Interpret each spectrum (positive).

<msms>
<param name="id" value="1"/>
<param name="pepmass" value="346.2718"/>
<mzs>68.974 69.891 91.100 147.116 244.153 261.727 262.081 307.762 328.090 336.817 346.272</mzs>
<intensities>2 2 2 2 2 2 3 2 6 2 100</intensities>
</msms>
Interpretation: The ion is C20H37NNaO2+. Another ion of the same compound would help confirm this. Elutes at 7.0 min.

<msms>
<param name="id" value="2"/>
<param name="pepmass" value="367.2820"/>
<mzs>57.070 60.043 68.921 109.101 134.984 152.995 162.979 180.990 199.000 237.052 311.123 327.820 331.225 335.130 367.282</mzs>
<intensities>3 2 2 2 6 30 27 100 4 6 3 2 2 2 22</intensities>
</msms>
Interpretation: The ion is C20H40NaO4+. Another ion of the same compound would help confirm this. Elutes at 7.3 min.

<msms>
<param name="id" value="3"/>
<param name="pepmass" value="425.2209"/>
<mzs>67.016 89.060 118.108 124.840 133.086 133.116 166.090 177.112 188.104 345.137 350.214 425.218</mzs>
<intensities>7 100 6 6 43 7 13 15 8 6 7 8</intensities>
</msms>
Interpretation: Fragments with one fitting formula: 133.086 C6H13O3+, 89.060 C4H9O2+. Elutes at 3.4 min.

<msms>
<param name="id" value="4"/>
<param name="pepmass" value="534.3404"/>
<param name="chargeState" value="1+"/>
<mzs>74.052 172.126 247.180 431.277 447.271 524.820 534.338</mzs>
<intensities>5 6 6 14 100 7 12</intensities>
<ion>"" "" "" "C24H40NaO5+ (loss of C4H9NO2)" "C24H40NaO6+ (loss of C4H9NO)" "" "precursor"</ion>
</msms>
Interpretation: Best ion formula, uncertain: C28H49NNaO7+. Another ion of the same compound would help confirm this. Confidence 0.52. Elutes at 5.4 min.

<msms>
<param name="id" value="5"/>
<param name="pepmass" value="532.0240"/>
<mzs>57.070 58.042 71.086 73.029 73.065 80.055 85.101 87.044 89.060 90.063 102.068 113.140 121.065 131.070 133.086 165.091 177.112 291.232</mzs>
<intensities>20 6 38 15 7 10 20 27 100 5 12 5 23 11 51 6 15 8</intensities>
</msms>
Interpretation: Fragments with one fitting formula: 133.086 C6H13O3+, 131.070 C6H11O3+, 121.065 C8H9O+, 89.060 C4H9O2+, 87.044 C4H7O2+, 85.101 C6H13+, 73.065 C4H9O+, 73.029 C3H5O2+, 71.086 C5H11+, 57.070 C4H9+. Ranked ion formulas (unconfirmed): C15H18NO18S+ (score 0.19, explains 81%). Elutes at 6.6 min.

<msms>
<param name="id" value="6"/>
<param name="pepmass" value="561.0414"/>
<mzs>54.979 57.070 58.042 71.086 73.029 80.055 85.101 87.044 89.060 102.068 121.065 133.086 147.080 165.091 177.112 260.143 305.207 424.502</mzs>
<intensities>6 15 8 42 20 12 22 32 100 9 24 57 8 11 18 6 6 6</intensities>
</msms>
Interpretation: Fragments with one fitting formula: 165.091 C10H13O2+, 133.086 C6H13O3+, 121.065 C8H9O+, 89.060 C4H9O2+, 87.044 C4H7O2+, 85.101 C6H13+, 73.029 C3H5O2+, 71.086 C5H11+, 57.070 C4H9+. Elutes at 6.6 min.

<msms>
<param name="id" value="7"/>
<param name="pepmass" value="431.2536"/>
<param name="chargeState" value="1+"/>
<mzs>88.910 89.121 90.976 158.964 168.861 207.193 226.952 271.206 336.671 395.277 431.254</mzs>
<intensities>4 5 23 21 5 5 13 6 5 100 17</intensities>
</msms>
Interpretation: The ion is C20H41NaO6P+. A better scan would help confirm this. Much of the strong signal is not assigned to this ion. Elutes at 6.7 min.

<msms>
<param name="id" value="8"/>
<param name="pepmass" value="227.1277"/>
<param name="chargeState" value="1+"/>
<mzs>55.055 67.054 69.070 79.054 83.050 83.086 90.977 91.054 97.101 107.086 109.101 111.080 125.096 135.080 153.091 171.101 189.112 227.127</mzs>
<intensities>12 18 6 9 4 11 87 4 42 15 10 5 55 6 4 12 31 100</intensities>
<ion>"C4H7+ (loss of C8H12O4)" "C5H7+ (loss of C7H12O4)" "C5H9+ (loss of C7H10O4)" "C6H7+ (loss of C6H12O4)" "C5H7O+ (loss of C7H12O3)" "C6H11+ (loss of C6H8O4)" "" "C7H7+ (loss of C5H12O4)" "C7H13+ (loss of C5H6O4)" "C8H11+ (loss of C4H8O4)" "C8H13+ (loss of C4H6O4)" "C7H11O+ (loss of C5H8O3)" "C8H13O+ (loss of C4H6O3)" "C9H11O+ (loss of C3H8O3)" "C9H13O2+ (loss of C3H6O2)" "C9H15O3+ (loss of C3H4O)" "C9H17O4+ (loss of C3H2)" "precursor"</ion>
</msms>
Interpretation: The ion is C12H19O4+. Confidence 0.99. Elutes at 4.7 min.

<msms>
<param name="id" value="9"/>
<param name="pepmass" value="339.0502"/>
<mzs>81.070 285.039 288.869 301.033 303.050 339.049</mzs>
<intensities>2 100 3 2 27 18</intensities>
<ion>"" "C15H9O6+ (loss of C3H2O)" "" "" "" "precursor"</ion>
</msms>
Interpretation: Best ion formula, uncertain: C18H11O7+. Confidence 0.89. Elutes at 5.2 min.

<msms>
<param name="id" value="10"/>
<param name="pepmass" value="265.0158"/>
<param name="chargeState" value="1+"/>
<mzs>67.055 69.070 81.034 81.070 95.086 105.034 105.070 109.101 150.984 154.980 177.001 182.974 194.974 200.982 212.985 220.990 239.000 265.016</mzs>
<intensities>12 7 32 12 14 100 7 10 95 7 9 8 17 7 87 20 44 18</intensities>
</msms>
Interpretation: Reads as iron adduct ion (FeC11H13O4+). Confidence 0.84. Elutes at 5.9 min.

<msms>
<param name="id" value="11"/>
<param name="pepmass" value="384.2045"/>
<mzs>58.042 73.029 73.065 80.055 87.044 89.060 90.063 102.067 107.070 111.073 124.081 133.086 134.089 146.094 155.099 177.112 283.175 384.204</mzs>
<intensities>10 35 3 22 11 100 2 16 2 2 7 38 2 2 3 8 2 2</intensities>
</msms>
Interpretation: Fragments with one fitting formula: 133.086 C6H13O3+, 89.060 C4H9O2+, 87.044 C4H7O2+, 73.029 C3H5O2+. Elutes at 3.3 min.

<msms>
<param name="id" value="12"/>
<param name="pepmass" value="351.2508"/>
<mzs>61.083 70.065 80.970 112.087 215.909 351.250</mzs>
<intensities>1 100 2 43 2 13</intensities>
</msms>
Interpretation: Fragments with one fitting formula: 112.087 C5H10N3+, 70.065 C4H8N+. Elutes at 7.6 min.

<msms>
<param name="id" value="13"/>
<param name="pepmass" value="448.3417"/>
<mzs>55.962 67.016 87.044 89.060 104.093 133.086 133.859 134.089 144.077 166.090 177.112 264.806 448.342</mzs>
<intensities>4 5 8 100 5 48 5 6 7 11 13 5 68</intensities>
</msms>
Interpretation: Fragments with one fitting formula: 133.086 C6H13O3+, 89.060 C4H9O2+, 87.044 C4H7O2+. Elutes at 3.4 min.

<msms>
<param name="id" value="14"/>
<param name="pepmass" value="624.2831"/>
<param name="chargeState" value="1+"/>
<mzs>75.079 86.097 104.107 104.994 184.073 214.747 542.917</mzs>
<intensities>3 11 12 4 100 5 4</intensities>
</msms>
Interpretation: Fragments with one fitting formula: 104.107 C5H14NO+, 86.097 C5H12N+. Elutes at 4.8 min.

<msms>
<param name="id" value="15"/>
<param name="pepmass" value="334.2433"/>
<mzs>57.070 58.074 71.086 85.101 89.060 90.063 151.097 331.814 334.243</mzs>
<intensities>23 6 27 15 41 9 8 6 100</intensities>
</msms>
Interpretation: Fragments with one fitting formula: 89.060 C4H9O2+, 85.101 C6H13+, 71.086 C5H11+, 57.070 C4H9+. Elutes at 7.3 min.

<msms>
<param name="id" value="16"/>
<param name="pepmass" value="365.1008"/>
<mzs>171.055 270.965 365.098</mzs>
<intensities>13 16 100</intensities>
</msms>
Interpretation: Best ion formula, uncertain: C19H18NaO6+. A better scan would help confirm this. Elutes at 5.5 min.

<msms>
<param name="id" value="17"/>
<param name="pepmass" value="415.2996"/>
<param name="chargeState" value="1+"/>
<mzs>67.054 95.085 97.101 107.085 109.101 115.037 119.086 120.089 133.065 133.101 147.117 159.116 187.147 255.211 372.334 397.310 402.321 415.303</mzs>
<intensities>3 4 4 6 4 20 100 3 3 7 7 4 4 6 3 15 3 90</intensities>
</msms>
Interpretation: Ranked ion formulas (unconfirmed): C30H39O+ (score 0.80, explains 65%). Assuming C30H39O+: peaks explained: 255.211 C19H27+, 187.147 C14H19+, 147.117 C11H15+, 133.101 C10H13+, 119.086 C9H11+, 109.101 C8H13+, 107.085 C8H11+, 97.101 C7H13+. Elutes at 6.4 min.

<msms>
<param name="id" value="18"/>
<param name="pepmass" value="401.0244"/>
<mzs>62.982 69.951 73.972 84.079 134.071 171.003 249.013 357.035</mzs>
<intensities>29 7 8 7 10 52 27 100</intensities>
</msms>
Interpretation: Neutral losses: CO2 to 357.035. Fragments with one fitting formula: 134.071 C7H8N3+. Elutes at 4.9 min.

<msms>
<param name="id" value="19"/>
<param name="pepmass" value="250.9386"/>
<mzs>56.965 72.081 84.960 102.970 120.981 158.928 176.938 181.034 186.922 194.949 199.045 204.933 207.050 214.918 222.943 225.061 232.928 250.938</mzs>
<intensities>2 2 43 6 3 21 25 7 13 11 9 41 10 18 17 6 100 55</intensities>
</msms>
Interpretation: Likely inorganic or metal-containing ion. Confidence 0.80. Elutes at 0.2 min.

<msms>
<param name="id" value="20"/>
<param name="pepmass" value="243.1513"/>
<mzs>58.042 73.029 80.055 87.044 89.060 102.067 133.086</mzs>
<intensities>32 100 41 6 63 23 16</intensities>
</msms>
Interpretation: Not annotated. Elutes at 3.2 min.

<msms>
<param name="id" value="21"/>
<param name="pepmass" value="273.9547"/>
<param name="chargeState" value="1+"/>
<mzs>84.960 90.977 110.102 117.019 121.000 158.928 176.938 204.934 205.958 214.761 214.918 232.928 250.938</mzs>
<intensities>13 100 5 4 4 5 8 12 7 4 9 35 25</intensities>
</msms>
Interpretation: Likely inorganic or metal-containing ion. Confidence 0.80. Elutes at 0.2 min.

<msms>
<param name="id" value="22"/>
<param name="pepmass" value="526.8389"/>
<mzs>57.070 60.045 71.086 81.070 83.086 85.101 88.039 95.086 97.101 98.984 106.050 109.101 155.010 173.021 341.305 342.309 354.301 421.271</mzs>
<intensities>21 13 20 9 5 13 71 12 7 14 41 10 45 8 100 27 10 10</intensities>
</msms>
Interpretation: Fragments with one fitting formula: 109.101 C8H13+, 106.050 C3H8NO3+, 97.101 C7H13+, 95.086 C7H11+, 88.039 C3H6NO2+, 85.101 C6H13+, 83.086 C6H11+, 81.070 C6H9+, 71.086 C5H11+, 60.045 C2H6NO+. Elutes at 6.7 min.

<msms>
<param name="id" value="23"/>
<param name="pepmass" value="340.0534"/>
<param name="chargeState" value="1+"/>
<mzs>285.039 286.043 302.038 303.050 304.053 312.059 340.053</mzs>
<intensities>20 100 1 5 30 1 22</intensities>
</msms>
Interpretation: Best ion formula, uncertain: C18H11O7+. The selected precursor is its M+1 isotope peak. Elutes at 4.9 min.

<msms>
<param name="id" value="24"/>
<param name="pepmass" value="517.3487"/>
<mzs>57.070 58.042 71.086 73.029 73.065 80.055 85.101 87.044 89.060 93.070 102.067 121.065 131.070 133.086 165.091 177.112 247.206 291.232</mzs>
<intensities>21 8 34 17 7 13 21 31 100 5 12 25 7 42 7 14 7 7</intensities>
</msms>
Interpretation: Fragments with one fitting formula: 165.091 C10H13O2+, 133.086 C6H13O3+, 131.070 C6H11O3+, 121.065 C8H9O+, 93.070 C7H9+, 89.060 C4H9O2+, 87.044 C4H7O2+, 85.101 C6H13+, 73.065 C4H9O+, 73.029 C3H5O2+, 71.086 C5H11+, 57.070 C4H9+. Elutes at 6.6 min.

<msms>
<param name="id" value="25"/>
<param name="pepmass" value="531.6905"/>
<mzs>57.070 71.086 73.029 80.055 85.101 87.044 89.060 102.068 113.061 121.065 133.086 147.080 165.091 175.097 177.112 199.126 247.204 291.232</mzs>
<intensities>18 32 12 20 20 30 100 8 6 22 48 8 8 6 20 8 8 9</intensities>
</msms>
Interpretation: Fragments with one fitting formula: 133.086 C6H13O3+, 121.065 C8H9O+, 89.060 C4H9O2+, 87.044 C4H7O2+, 85.101 C6H13+, 73.029 C3H5O2+, 71.086 C5H11+, 57.070 C4H9+. Elutes at 6.6 min.

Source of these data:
Mass spectrometer: Q Exactive
Run type: pooled QC
Method: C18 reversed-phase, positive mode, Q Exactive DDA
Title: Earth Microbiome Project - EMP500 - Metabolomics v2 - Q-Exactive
